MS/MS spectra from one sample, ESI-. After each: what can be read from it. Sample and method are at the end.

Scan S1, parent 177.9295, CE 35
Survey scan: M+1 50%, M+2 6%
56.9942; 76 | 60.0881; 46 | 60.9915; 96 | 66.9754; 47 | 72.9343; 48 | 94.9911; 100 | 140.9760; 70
Reads as inorganic or metal-containing ion. This scan alone may not settle the call. Confidence 0.78. Retention time: 1137 s.

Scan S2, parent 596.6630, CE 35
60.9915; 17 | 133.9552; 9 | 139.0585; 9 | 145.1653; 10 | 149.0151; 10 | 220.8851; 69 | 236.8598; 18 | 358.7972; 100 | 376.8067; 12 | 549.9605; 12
Reads as inorganic or metal-containing ion. Confidence 0.80. Retention time: 1137 s.

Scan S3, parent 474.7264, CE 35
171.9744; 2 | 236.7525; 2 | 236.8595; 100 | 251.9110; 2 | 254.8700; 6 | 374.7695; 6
Reads as inorganic or metal-containing ion. This scan alone may not settle the call. Confidence 0.78. Retention time: 1140 s.

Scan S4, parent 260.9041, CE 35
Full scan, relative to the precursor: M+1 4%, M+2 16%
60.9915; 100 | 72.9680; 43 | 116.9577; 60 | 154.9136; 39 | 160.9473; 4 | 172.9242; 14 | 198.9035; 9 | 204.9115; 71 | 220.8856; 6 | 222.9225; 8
Reads as inorganic or metal-containing ion. Confidence 0.80. Retention time: 1144 s.

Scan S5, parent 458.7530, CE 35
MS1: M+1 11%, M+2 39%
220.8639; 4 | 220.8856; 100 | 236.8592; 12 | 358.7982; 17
Reads as inorganic or metal-containing ion. Confidence 0.80. Retention time: 1144 s.

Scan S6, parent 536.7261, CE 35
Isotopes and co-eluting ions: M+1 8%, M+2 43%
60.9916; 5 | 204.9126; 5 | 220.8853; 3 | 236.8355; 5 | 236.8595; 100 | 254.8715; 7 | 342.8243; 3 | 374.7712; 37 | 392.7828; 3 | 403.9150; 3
Reads as inorganic or metal-containing ion. Confidence 0.80. Retention time: 1144 s.

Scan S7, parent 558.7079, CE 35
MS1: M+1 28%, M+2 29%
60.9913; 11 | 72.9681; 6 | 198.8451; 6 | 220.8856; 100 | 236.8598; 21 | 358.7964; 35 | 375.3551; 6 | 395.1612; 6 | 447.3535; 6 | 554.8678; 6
Reads as inorganic or metal-containing ion. Confidence 0.80. Retention time: 1147 s.

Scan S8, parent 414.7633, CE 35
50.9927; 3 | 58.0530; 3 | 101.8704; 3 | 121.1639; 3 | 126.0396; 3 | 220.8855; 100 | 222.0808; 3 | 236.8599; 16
Reads as inorganic or metal-containing ion. Confidence 0.65. Retention time: 1151 s.

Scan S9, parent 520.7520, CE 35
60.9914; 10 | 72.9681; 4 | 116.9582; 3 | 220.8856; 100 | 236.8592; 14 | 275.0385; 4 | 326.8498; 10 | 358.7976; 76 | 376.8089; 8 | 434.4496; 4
Reads as inorganic or metal-containing ion. Confidence 0.80. Retention time: 1151 s.

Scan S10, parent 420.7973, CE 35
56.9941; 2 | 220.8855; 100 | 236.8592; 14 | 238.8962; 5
Reads as inorganic or metal-containing ion. Confidence 0.80. Retention time: 1154 s.

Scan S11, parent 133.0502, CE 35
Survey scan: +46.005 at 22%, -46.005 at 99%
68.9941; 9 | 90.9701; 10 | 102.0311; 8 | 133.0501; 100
Best ion formula, uncertain: C5H9O4-. Retention time: 1155 s.

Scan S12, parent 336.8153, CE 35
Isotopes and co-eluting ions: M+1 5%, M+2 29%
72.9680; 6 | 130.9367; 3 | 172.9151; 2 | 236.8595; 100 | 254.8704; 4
Reads as inorganic or metal-containing ion. Confidence 0.80. Retention time: 1158 s.

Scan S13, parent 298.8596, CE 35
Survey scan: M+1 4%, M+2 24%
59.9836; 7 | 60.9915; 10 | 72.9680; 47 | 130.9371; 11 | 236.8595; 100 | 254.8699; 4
Reads as inorganic or metal-containing ion. Confidence 0.80. Retention time: 1158 s.

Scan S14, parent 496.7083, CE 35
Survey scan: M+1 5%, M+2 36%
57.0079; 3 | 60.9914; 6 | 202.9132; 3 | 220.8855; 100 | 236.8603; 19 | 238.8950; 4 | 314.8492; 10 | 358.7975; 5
Reads as inorganic or metal-containing ion. Confidence 0.80. Retention time: 1165 s.

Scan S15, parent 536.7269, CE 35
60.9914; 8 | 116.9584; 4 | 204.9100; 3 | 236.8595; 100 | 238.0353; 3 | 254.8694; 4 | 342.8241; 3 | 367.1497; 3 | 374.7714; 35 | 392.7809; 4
Reads as inorganic or metal-containing ion. Confidence 0.80. Retention time: 1172 s.

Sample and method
Organism: Mus musculus
Instrument: Thermo Q Exactive Orbitrap
Preparation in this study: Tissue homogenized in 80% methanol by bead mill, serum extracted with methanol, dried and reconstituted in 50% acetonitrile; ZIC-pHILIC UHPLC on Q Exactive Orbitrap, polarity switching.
Material: fetal brain
Treatment: 13C-glucose infusion of dam for 3 hours
Health: normal pregnancy (euglycemic)
Time: embryonic day 12
Genotype: wild type dam
Title: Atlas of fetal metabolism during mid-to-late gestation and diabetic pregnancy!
